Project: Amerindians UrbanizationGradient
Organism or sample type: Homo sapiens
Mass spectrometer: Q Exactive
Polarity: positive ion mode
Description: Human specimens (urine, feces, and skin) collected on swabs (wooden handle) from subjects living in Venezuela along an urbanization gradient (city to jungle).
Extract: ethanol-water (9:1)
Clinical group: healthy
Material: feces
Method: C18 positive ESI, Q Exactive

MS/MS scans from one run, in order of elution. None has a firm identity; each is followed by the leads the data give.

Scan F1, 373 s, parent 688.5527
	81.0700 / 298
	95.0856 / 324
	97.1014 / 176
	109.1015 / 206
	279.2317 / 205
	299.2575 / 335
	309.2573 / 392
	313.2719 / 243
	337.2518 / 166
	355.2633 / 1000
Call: Likely formula C42H70O6 ([M+NH4]+, ion C42H74NO6+). A better scan would help confirm this. Estimated probability 0.85.
Possible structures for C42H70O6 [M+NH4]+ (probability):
0.20 cholic acid-C18:2, CCCCCC=CCC=CCCCCCCCC(=O)OC1CCC2(C)C(C1)CC(O)C1C2CC(O)C2(C)C(C(C)CCC(=O)O)CCC12
0.80 not listed
Peaks:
355.2633: C24H35O2+
337.2518: C24H33O+
313.2719: C19H37O3+
309.2573: C23H33+
299.2575: C18H35O3+
279.2317: C18H31O2+
109.1015: C8H13+
97.1014: C7H13+
95.0856: C7H11+
81.0700: C6H9+

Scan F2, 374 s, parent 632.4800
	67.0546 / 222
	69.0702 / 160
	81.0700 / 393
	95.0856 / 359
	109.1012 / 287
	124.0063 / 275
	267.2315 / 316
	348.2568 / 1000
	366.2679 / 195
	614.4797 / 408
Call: Fragments with one fitting formula: 109.1012 C8H13+, 95.0856 C7H11+, 81.0700 C6H9+, 69.0702 C5H9+, 67.0546 C5H7+.

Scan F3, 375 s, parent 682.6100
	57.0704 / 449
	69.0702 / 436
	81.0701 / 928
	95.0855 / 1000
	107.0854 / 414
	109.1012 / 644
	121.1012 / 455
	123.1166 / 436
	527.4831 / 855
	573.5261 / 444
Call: Fragments with one fitting formula: 123.1166 C9H15+, 109.1012 C8H13+, 107.0854 C8H11+, 95.0855 C7H11+, 81.0701 C6H9+, 69.0702 C5H9+, 57.0704 C4H9+.

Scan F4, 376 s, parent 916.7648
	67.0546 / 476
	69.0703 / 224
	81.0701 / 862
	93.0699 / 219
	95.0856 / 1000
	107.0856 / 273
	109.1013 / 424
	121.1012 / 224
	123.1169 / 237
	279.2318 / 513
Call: Fragments with one fitting formula: 123.1169 C9H15+, 109.1013 C8H13+, 107.0856 C8H11+, 95.0856 C7H11+, 93.0699 C7H9+, 81.0701 C6H9+, 69.0703 C5H9+, 67.0546 C5H7+.

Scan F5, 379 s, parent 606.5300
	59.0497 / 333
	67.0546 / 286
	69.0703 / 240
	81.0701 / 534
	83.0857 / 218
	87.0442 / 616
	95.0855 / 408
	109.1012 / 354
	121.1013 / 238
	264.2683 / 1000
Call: Best ion formula, uncertain: C34H72NO7+. A better scan would help confirm this. Estimated probability 0.85.
Peaks:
264.2683: C18H34N+
109.1012: C8H13+
95.0855: C7H11+
87.0442: C4H7O2+
83.0857: C6H11+
81.0701: C6H9+
69.0703: C5H9+
67.0546: C5H7+
59.0497: C3H7O+

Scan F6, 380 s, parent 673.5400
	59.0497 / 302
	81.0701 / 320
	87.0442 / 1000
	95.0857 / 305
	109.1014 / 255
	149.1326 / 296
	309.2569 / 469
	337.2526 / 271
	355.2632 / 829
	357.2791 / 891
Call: Tentative formulas, best first: C42H73O6+ 0.63. Top candidate: [M+H]+ of C42H72O6. Under C42H73O6+: peaks explained: 357.2791 C24H37O2+, 355.2632 C24H35O2+, 337.2526 C24H33O+, 309.2569 C23H33+, 149.1326 C11H17+, 109.1014 C8H13+, 95.0857 C7H11+, 87.0442 C4H7O2+, 81.0701 C6H9+, 59.0497 C3H7O+.

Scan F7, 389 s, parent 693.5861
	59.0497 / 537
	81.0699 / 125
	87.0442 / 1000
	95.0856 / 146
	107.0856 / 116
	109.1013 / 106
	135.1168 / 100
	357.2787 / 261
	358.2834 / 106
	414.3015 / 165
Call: Fragments with one fitting formula: 109.1013 C8H13+, 107.0856 C8H11+, 95.0856 C7H11+, 87.0442 C4H7O2+, 81.0699 C6H9+, 59.0497 C3H7O+.

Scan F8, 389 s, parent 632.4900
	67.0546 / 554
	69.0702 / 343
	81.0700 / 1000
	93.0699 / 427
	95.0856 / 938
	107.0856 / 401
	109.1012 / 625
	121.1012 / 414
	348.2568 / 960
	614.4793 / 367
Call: Likely formula C35H69NO6S ([M+H]+, ion C35H70NO6S+). Likely class: Fatty Acyls. Estimated probability 0.79.
Possible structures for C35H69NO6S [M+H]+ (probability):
0.09 CC(C)CCCCCCCCCCCCC(O)C(CS(=O)(=O)O)NC(=O)CC(=O)CCCCCCCCCCCC(C)C (in silico)
0.03 CCCCCCCC=CCCCCCCC(O)C(=O)NC(CS(=O)(=O)O)C(O)CCCCCCCCCCCCCCC (in silico)
0.88 not listed
Peaks:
614.4793: C35H68NO5S+
348.2568: C18H38NO3S+
109.1012: C8H13+
107.0856: C8H11+
95.0856: C7H11+
93.0699: C7H9+
81.0700: C6H9+
69.0702: C5H9+
67.0546: C5H7+

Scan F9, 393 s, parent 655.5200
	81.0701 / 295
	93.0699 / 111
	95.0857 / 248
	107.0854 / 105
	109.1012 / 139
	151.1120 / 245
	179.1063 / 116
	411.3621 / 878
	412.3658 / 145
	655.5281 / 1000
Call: Fragments with one fitting formula: 109.1012 C8H13+, 107.0854 C8H11+, 95.0857 C7H11+, 93.0699 C7H9+, 81.0701 C6H9+.

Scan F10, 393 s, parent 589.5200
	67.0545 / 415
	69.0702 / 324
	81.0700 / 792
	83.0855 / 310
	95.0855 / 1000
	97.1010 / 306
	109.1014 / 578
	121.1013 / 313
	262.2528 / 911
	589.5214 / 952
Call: Likely formula C38H70O5 ([M+H-H2O]+, ion C38H69O4+). Likely class: Glycerolipids. Estimated probability 0.84.
Peaks:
589.5214: C38H69O4+ (precursor)
109.1014: C8H13+
97.1010: C7H13+
95.0855: C7H11+
83.0855: C6H11+
81.0700: C6H9+
69.0702: C5H9+
67.0545: C5H7+

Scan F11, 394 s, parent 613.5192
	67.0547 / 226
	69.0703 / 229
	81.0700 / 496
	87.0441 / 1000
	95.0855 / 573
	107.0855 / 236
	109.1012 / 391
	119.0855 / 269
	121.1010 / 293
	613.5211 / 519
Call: Best ion formula, uncertain: C40H69O4+.
Peaks:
613.5211: C40H69O4+ (precursor)
119.0855: C9H11+
109.1012: C8H13+
107.0855: C8H11+
95.0855: C7H11+
87.0441: C4H7O2+
81.0700: C6H9+
69.0703: C5H9+
67.0547: C5H7+

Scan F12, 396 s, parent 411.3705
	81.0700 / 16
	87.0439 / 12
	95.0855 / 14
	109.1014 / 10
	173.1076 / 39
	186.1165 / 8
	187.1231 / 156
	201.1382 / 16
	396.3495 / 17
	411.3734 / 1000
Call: Tentative formulas, best first: C23H47N4O2+ 0.10. Fragments with one fitting formula: 109.1014 C8H13+, 95.0855 C7H11+, 87.0439 C4H7O2+, 81.0700 C6H9+.

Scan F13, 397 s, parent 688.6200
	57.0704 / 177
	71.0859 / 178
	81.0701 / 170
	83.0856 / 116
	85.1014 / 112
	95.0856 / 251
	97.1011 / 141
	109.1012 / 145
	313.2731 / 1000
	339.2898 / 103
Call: Likely the lipid Cer 42:1;O3 (C42H83NO4, [M+Na]+). Another ion of the same compound would help confirm this. Estimated probability 0.80.
Peaks:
339.2898: C21H39O3+
313.2731: C19H37O3+
109.1012: C8H13+
97.1011: C7H13+
95.0856: C7H11+
85.1014: C6H13+
83.0856: C6H11+
81.0701: C6H9+
71.0859: C5H11+
57.0704: C4H9+

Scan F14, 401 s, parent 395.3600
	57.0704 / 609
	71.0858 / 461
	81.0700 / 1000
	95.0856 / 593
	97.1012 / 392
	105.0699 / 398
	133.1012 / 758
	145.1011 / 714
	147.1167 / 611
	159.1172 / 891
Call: Fragments with one fitting formula: 159.1172 C12H15+, 147.1167 C11H15+, 145.1011 C11H13+, 105.0699 C8H9+, 97.1012 C7H13+, 95.0856 C7H11+, 81.0700 C6H9+, 71.0858 C5H11+, 57.0704 C4H9+.

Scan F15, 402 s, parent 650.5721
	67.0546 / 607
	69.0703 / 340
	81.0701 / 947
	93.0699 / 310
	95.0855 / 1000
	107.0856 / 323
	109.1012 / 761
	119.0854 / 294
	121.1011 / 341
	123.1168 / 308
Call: Tentative formulas, best first: C40H76NO5+ 0.78. Top candidate: [M+NH4]+ of C40H72O5. Under C40H76NO5+: main product ions: 123.1168 C9H15+, 119.0854 C9H11+, 109.1012 C8H13+, 107.0856 C8H11+, 95.0855 C7H11+, 93.0699 C7H9+, 81.0701 C6H9+, 69.0703 C5H9+, 67.0546 C5H7+.

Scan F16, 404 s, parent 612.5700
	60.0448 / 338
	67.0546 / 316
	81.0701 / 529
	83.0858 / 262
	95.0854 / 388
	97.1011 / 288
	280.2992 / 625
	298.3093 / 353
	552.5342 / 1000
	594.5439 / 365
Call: Fragments with one fitting formula: 97.1011 C7H13+, 95.0854 C7H11+, 83.0858 C6H11+, 81.0701 C6H9+, 67.0546 C5H7+, 60.0448 C2H6NO+.

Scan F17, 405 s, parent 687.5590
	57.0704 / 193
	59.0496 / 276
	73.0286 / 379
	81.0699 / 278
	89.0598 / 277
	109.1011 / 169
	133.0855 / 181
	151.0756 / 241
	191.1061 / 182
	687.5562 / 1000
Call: Fragments with one fitting formula: 109.1011 C8H13+, 89.0598 C4H9O2+, 81.0699 C6H9+, 73.0286 C3H5O2+, 59.0496 C3H7O+, 57.0704 C4H9+. Commonly read as 89.0598 (polyethylene glycol unit), though other structures fit.

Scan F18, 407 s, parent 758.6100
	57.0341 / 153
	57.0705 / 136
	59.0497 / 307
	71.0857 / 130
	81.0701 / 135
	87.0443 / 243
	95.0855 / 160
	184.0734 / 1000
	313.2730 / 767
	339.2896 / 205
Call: Tentative formulas, best first: C50H80NO4+ 0.19; C43H85NO7P+ 0.18. Fragments with one fitting formula: 95.0855 C7H11+, 87.0443 C4H7O2+, 81.0701 C6H9+, 71.0857 C5H11+, 59.0497 C3H7O+, 57.0705 C4H9+, 57.0341 C3H5O+.

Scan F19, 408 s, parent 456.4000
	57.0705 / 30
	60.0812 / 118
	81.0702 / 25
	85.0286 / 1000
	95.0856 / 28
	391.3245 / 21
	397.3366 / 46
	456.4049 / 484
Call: Fragments with one fitting formula: 85.0286 C4H5O2+, 60.0812 C3H10N+. Commonly read as 85.0286 (the acylcarnitine marker), though other structures fit.

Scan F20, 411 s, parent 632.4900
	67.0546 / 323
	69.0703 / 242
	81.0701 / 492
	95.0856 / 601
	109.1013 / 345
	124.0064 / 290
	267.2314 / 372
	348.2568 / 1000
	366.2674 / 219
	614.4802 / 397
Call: Likely formula C35H69NO6S ([M+H]+, ion C35H70NO6S+). Estimated probability 0.83.
Possible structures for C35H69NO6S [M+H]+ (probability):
0.09 CC(C)CCCCCCCCCCCCC(O)C(CS(=O)(=O)O)NC(=O)CC(=O)CCCCCCCCCCCC(C)C (in silico)
0.03 CCCCCCCC=CCCCCCCC(O)C(=O)NC(CS(=O)(=O)O)C(O)CCCCCCCCCCCCCCC (in silico)
0.88 not listed
Peaks:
614.4802: C35H68NO5S+
366.2674: C18H40NO4S+
348.2568: C18H38NO3S+
267.2314: C17H31O2+
124.0064: C2H6NO3S+
109.1013: C8H13+
95.0856: C7H11+
81.0701: C6H9+
69.0703: C5H9+
67.0546: C5H7+

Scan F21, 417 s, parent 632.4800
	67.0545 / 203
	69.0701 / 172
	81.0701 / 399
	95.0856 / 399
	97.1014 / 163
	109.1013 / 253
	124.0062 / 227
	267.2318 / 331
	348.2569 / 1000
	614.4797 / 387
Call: Fragments with one fitting formula: 109.1013 C8H13+, 97.1014 C7H13+, 95.0856 C7H11+, 81.0701 C6H9+, 69.0701 C5H9+, 67.0545 C5H7+.

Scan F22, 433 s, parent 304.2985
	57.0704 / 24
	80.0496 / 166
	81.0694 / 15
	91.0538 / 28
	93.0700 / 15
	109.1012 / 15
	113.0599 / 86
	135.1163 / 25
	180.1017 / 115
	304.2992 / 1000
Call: [M]+ of C21H38N; probably Cetylpyridinium, CCCCCCCCCCCCCCCC[n+]1ccccc1 or a near isomer. Estimated probability 0.73.
Possible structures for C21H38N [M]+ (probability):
0.43 Cetylpyridinium, CCCCCCCCCCCCCCCC[n+]1ccccc1
0.57 not listed
Peaks:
304.2992: C21H38N+ (precursor)
109.1012: C8H13+
93.0700: C7H9+
91.0538: C7H7+
81.0694: C6H9+
80.0496: C5H6N+
57.0704: C4H9+

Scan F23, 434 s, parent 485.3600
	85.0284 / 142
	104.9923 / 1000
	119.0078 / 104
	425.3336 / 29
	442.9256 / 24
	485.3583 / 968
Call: Tentative formulas, best first: C26H49N2O6+ 0.09. Fragments with one fitting formula: 85.0284 C4H5O2+.

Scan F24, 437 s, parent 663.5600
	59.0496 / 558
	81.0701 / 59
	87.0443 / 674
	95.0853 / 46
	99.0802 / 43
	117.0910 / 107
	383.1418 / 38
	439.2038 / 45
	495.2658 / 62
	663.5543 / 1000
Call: Tentative formulas, best first: C38H79O6S+ 0.08. Fragments with one fitting formula: 95.0853 C7H11+, 87.0443 C4H7O2+, 81.0701 C6H9+, 59.0496 C3H7O+.

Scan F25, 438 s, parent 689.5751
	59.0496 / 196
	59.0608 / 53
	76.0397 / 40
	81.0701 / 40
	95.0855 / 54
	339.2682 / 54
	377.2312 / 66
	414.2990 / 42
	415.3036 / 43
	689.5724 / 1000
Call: Fragments with one fitting formula: 95.0855 C7H11+, 81.0701 C6H9+, 76.0397 C2H6NO2+, 59.0608 C2H7N2+, 59.0496 C3H7O+.

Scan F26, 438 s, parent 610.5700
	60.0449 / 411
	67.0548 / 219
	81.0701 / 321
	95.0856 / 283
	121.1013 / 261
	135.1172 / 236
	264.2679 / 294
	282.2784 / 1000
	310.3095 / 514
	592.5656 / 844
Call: Fragments with one fitting formula: 95.0856 C7H11+, 81.0701 C6H9+, 67.0548 C5H7+, 60.0449 C2H6NO+.

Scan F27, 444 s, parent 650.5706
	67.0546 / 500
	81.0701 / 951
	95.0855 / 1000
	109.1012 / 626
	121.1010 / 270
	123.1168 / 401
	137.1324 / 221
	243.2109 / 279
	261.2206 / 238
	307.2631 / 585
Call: Best ion formula, uncertain: C40H76NO5+. Another ion of the same compound would help confirm this. Estimated probability 0.68.
Peaks:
307.2631: C20H35O2+
261.2206: C18H29O+
243.2109: C18H27+
137.1324: C10H17+
123.1168: C9H15+
109.1012: C8H13+
95.0855: C7H11+
81.0701: C6H9+
67.0546: C5H7+

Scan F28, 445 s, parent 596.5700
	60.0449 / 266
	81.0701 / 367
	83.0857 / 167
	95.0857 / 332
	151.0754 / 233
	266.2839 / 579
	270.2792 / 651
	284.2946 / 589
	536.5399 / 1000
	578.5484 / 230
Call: Fragments with one fitting formula: 95.0857 C7H11+, 83.0857 C6H11+, 81.0701 C6H9+, 60.0449 C2H6NO+.

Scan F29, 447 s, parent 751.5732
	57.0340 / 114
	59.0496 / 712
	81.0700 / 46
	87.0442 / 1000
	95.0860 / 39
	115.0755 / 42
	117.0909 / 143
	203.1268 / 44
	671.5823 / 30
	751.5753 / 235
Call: Tentative formulas, best first: C44H79O9+ 0.49. Fragments with one fitting formula: 87.0442 C4H7O2+, 59.0496 C3H7O+, 57.0340 C3H5O+.

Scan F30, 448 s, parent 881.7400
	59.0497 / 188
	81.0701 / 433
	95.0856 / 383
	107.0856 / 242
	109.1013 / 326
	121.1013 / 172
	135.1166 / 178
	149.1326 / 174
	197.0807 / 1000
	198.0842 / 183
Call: Fragments with one fitting formula: 149.1326 C11H17+, 109.1013 C8H13+, 107.0856 C8H11+, 95.0856 C7H11+, 81.0701 C6H9+, 59.0497 C3H7O+.
